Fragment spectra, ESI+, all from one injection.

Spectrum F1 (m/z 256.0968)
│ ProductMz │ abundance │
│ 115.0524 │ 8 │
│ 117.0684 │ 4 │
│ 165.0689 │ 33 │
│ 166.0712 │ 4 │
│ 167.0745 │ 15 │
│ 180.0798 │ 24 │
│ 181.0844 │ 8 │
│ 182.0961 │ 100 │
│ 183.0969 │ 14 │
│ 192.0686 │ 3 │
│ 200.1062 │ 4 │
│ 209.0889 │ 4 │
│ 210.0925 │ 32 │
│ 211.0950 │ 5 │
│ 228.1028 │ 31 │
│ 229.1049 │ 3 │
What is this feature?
Tentative composition C15H14NO3+. A better scan would help confirm this. Confidence 0.87. tR 6.9 min.
Structure candidates for C15H13NO3 [M+H]+, most likely first: O=Cc1ccc2n1C(Cc1ccccc1)C(=O)OC2: 0.25; something else: 0.75
Annotated peaks: 182.0961 = C13H12N+; 180.0798 = C13H10N+; 165.0689 = C13H9+

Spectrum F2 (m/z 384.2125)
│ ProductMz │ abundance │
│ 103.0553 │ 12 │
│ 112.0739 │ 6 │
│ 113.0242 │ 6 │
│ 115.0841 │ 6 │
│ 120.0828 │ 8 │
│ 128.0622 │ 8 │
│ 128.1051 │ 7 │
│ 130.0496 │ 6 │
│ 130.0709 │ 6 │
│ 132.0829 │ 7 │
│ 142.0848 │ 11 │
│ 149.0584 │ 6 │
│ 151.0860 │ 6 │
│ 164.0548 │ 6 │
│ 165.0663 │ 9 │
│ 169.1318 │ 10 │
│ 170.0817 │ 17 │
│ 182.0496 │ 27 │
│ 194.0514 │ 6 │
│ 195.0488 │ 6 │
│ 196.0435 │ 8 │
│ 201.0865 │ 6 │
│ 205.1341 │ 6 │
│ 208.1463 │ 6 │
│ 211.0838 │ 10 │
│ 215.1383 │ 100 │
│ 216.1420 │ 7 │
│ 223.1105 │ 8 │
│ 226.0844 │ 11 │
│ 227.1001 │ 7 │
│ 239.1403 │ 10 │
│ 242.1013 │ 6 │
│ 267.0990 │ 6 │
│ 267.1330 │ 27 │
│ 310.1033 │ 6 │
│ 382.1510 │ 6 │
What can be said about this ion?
Tentative composition C18H30N3O6+. Confidence 0.84. tR 6.4 min.
Annotated peaks: 267.1330 = C13H19N2O4+; 242.1013 = C11H16NO5+; 223.1105 = C16H15O+; 215.1383 = C10H19N2O3+; 201.0865 = C8H13N2O4+; 169.1318 = C9H17N2O+; 164.0548 = C5H10NO5+; 151.0860 = C8H11N2O+; 149.0584 = C9H9O2+; 142.0848 = C7H12NO2+; 130.0496 = C5H8NO3+

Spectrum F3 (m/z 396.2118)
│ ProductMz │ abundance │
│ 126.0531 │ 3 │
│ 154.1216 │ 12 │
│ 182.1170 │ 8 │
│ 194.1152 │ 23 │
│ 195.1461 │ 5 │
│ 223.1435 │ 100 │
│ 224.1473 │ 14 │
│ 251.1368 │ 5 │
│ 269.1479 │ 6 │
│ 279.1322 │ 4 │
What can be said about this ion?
Likely formula C19H29N3O6 ([M+H]+, ion C19H30N3O6+). Confidence 0.71. tR 6.8 min.
Annotated peaks: 279.1322 = C14H19N2O4+; 269.1479 = C13H21N2O4+; 251.1368 = C13H19N2O3+; 223.1435 = C12H19N2O2+; 182.1170 = C10H16NO2+; 154.1216 = C9H16NO+

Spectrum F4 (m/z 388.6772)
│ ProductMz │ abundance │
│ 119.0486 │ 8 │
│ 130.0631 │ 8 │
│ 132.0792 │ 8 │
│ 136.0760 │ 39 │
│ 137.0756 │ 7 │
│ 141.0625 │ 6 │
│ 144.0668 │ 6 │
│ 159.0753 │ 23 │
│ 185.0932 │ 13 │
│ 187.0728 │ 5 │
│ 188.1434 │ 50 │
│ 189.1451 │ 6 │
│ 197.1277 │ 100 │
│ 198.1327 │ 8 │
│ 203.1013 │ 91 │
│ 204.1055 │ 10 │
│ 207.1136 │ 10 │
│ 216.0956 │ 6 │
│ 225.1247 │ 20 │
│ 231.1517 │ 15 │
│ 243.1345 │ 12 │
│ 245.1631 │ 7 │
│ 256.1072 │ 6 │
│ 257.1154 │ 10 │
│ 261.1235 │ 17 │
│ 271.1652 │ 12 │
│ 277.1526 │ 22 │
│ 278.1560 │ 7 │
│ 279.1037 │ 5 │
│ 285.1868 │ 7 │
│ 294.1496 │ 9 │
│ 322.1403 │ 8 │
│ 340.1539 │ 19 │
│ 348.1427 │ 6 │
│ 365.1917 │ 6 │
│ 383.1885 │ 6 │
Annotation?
Fragments with one fitting formula: 159.0753 C6H11N2O3+. tR 6.9 min.

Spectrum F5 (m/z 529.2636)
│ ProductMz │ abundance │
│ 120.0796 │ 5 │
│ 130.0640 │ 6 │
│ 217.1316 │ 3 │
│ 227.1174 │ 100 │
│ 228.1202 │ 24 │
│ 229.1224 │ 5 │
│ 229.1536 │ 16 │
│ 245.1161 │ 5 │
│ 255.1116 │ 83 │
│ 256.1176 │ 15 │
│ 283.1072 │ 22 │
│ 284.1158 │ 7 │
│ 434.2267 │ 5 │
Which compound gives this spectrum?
Tentative composition C27H37N4O7+. This ion alone may not settle the call. Confidence 0.61. tR 6.5 min.
Annotated peaks: 434.2267 = C22H32N3O6+; 284.1158 = C19H14N3+; 283.1072 = C16H15N2O3+; 255.1116 = C15H15N2O2+; 245.1161 = C15H17O3+; 229.1536 = C11H21N2O3+; 227.1174 = C14H15N2O+; 130.0640 = C9H8N+; 120.0796 = C8H10N+

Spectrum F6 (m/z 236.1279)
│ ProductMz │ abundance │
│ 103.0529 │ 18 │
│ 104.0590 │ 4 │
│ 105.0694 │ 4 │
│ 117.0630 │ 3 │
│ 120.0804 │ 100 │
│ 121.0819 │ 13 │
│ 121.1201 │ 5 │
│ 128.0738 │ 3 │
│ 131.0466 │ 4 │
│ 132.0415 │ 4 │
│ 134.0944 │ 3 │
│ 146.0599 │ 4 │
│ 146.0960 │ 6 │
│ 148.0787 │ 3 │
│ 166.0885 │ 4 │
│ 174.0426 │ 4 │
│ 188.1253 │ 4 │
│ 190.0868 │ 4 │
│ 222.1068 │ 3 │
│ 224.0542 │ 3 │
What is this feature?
[M+H]+ of C13H17NO3; a weak lead is Phe-C4:0, CCCC(=O)NC(Cc1ccccc1)C(=O)O or something close to it. A better scan would help confirm this. Confidence 0.53. tR 6.7 min.
Structure candidates for C13H17NO3 [M+H]+, most likely first: Phe-C4:0, CCCC(=O)NC(Cc1ccccc1)C(=O)O: 0.40; something else: 0.60
Annotated peaks: 146.0960 = C10H12N+; 120.0804 = C8H10N+; 103.0529 = C8H7+

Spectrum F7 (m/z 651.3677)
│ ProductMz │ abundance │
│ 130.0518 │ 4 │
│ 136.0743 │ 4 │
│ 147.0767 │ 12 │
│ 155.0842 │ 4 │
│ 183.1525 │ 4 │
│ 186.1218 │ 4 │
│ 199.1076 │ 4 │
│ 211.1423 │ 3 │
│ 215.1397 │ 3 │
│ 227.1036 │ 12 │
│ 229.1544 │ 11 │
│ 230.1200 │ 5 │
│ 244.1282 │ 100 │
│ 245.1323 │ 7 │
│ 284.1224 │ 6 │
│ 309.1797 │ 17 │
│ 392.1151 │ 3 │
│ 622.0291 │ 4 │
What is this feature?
Likely formula C31H50N6O9 ([M+H]+, ion C31H51N6O9+). Confidence 0.87. tR 6.8 min.
Annotated peaks: 284.1224 = C12H18N3O5+; 244.1282 = C10H18N3O4+; 229.1544 = C11H21N2O3+; 227.1036 = C11H11N6+; 147.0767 = C5H11N2O3+; 136.0743 = C8H10NO+

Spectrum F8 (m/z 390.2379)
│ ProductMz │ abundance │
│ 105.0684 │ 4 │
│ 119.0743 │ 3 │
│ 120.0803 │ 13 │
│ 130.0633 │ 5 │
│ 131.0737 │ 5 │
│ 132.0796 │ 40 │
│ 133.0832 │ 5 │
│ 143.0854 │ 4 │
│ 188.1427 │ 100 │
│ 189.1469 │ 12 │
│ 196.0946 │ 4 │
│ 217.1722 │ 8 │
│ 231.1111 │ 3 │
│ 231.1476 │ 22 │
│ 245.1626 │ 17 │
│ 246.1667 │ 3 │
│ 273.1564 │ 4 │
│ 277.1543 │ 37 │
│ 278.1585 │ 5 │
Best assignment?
Tentative composition C21H32N3O4+. Confidence 0.78. tR 6.6 min.
Annotated peaks: 277.1543 = C15H21N2O3+; 245.1626 = C15H21N2O+; 231.1476 = C14H19N2O+; 188.1427 = C13H18N+; 132.0796 = C9H10N+; 120.0803 = C8H10N+

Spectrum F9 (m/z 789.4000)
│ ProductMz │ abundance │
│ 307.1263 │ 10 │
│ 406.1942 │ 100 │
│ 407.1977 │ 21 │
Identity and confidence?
Tentative composition C36H58N6NaO12+. Confidence 0.51. tR 6.4 min.

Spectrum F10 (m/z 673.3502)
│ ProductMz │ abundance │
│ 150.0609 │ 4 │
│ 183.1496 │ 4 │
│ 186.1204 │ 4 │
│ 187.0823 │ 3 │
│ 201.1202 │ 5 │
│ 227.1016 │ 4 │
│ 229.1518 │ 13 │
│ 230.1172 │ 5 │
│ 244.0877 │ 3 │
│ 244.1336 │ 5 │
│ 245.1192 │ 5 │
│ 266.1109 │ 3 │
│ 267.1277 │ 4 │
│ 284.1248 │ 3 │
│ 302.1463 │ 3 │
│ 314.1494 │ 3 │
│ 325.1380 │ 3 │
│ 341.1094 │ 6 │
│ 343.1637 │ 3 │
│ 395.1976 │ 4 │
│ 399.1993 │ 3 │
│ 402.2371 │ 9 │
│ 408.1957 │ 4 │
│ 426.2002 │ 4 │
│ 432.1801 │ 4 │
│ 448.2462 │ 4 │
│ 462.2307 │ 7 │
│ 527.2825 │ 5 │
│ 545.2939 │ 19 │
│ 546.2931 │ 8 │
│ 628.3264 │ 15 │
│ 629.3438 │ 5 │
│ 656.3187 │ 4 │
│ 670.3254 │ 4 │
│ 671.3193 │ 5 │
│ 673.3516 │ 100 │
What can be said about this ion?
Likely formula C31H50N6O9 ([M+Na]+, ion C31H50N6NaO9+). A better scan would help confirm this. Confidence 0.71. tR 6.8 min.
Annotated peaks: 673.3516 = precursor; 628.3264 = C30H47N5NaO8+; 448.2462 = C28H34NO4+; 426.2002 = C23H28N3O5+; 302.1463 = C14H21N3NaO3+; 284.1248 = C15H19NNaO3+; 267.1277 = C8H19N4O6+; 230.1172 = C14H16NO2+; 229.1518 = C9H22N2NaO3+; 227.1016 = C10H15N2O4+; 201.1202 = C7H18N2NaO3+; 187.0823 = C6H11N4O3+; 186.1204 = C6H17N3NaO2+

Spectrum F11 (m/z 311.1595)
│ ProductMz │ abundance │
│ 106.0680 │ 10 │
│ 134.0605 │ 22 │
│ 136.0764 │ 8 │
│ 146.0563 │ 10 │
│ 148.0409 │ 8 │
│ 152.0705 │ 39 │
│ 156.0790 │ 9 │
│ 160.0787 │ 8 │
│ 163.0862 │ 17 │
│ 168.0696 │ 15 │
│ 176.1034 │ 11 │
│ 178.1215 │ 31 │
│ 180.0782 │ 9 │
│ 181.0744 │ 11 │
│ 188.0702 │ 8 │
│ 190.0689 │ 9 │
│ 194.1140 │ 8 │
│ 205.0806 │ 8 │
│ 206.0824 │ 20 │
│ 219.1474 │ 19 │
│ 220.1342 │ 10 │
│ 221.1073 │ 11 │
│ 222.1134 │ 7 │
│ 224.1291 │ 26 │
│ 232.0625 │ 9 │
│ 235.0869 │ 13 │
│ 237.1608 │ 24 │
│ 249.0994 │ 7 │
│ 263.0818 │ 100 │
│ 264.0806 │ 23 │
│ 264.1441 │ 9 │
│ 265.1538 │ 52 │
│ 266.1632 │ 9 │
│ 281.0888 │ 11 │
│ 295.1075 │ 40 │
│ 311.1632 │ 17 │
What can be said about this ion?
Mass differences fit CH2O2 to 265.1538. Fragments with one fitting formula: 152.0705 C8H10NO2+. tR 6.4 min.

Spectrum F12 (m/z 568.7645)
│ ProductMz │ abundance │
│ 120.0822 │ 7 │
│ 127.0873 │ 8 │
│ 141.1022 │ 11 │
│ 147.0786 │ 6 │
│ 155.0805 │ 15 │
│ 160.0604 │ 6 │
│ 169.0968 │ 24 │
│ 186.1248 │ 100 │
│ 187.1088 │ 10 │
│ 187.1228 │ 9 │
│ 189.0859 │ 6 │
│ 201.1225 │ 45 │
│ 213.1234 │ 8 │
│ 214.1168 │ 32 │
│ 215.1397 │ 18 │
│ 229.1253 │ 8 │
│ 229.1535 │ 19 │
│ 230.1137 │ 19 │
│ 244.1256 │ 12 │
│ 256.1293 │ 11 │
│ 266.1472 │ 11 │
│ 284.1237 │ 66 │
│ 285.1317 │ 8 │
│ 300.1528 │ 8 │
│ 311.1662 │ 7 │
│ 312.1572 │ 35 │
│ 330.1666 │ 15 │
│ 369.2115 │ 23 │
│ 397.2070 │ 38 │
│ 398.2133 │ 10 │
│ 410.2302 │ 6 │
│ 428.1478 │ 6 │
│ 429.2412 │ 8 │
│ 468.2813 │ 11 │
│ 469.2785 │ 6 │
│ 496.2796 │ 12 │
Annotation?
Fragments with one fitting formula: 169.0968 C8H13N2O2+, 141.1022 C7H13N2O+. tR 6.4 min.

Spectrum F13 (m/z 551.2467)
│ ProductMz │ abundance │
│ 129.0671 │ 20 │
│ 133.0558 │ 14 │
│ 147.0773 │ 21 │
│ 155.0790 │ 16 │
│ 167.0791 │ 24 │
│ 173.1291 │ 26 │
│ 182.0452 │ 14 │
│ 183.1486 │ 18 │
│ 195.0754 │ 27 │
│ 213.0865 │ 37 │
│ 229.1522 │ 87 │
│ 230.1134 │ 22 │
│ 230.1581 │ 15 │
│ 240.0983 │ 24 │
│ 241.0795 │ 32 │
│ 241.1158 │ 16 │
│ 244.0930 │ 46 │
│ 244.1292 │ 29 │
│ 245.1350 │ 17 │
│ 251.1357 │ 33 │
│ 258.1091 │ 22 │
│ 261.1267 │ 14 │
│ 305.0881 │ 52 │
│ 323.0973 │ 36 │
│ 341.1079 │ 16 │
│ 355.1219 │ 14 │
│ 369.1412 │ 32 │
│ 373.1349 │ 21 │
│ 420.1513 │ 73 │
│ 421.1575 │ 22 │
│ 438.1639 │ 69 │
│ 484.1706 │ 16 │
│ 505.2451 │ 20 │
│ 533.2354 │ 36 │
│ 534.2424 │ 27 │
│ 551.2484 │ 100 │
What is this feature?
Mass differences fit H2O to 533.2354. Tentative formulas, best first: C27H36N4NaO7+, score 0.13. tR 6.5 min.

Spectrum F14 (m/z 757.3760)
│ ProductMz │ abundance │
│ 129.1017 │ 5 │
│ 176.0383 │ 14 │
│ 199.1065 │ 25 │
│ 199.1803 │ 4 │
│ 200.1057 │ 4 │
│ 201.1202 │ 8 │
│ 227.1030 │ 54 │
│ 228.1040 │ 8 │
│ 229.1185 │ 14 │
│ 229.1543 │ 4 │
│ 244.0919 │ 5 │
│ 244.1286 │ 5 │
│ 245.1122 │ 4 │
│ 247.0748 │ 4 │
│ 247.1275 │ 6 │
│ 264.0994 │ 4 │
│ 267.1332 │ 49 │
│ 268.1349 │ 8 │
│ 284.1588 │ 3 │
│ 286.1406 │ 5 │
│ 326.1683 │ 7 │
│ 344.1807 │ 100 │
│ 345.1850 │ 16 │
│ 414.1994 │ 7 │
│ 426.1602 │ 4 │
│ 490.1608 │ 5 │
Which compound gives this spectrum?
Tentative composition C37H53N6O11+. Confidence 0.78. tR 6.8 min.
Annotated peaks: 414.1994 = C22H28N3O5+; 344.1807 = C15H26N3O6+; 247.1275 = C10H19N2O5+; 245.1122 = C10H17N2O5+; 244.1286 = C10H18N3O4+; 244.0919 = C9H14N3O5+; 229.1185 = C11H13N6+; 227.1030 = C11H11N6+; 199.1065 = C9H15N2O3+; 129.1017 = C6H13N2O+

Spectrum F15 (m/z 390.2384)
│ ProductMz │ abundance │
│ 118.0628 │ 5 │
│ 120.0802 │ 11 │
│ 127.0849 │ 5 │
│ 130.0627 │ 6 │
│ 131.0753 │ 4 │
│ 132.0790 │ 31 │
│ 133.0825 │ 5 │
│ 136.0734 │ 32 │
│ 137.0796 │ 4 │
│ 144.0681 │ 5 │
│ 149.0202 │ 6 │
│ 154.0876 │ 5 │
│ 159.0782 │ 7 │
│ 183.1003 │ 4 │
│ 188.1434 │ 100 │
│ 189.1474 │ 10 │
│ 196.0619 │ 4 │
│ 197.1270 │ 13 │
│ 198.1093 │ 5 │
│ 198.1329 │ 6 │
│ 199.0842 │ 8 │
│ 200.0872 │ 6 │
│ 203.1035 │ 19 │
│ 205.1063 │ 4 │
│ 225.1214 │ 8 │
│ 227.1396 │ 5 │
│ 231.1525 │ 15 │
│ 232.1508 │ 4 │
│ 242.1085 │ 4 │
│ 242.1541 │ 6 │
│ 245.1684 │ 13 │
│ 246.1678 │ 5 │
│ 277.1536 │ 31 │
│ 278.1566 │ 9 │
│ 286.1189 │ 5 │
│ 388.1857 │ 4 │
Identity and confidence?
Tentative composition C21H32N3O4+. A better scan would help confirm this. Confidence 0.76. tR 6.9 min.
Annotated peaks: 277.1536 = C15H21N2O3+; 246.1678 = C12H24NO4+; 225.1214 = C11H17N2O3+; 203.1035 = C11H13N3O+•; 197.1270 = C10H17N2O2+; 188.1434 = C13H18N+; 183.1003 = C10H15O3+; 120.0802 = C8H10N+

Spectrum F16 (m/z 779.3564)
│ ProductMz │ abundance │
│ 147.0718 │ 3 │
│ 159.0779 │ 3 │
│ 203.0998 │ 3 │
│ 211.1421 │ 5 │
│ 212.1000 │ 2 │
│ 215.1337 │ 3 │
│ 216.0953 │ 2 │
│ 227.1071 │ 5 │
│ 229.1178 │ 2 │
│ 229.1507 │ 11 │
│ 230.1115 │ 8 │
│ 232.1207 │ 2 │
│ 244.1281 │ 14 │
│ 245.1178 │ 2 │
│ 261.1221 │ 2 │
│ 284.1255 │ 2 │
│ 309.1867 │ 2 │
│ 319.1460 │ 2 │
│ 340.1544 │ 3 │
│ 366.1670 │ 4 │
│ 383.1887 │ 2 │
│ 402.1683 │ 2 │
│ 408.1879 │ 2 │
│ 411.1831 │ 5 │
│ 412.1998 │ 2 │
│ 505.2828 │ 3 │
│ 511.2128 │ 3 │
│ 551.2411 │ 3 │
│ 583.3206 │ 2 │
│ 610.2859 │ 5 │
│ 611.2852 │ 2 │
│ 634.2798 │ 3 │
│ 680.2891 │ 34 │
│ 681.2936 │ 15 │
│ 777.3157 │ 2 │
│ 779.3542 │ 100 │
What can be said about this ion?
Tentative composition C37H52N6NaO11+. This ion alone may not settle the call. Confidence 0.77. tR 6.8 min.
Annotated peaks: 779.3542 = precursor; 634.2798 = C31H41N5NaO8+; 408.1879 = C21H27N3NaO4+; 340.1544 = C21H18N5+; 309.1867 = C10H25N6O5+; 261.1221 = C14H17N2O3+; 244.1281 = C10H18N3O4+; 229.1507 = C9H22N2NaO3+; 216.0953 = C6H15N3NaO4+; 212.1000 = C7H15N3NaO3+; 211.1421 = C9H17N5O+•; 159.0779 = C9H12NaO+

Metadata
Species: Cutibacterium acnes
Acquired on: maXis
Preparation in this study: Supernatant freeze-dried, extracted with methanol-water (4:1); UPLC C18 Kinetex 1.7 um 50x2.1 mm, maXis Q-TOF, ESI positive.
This injection: extract: methanol-water (4:1); treatment: monoculture; strain: KPA171202; material: culture supernatant; time: day 11; medium: BHI broth, anaerobic
Dataset: C.acnes and S.aureus BHI coculture
Tags: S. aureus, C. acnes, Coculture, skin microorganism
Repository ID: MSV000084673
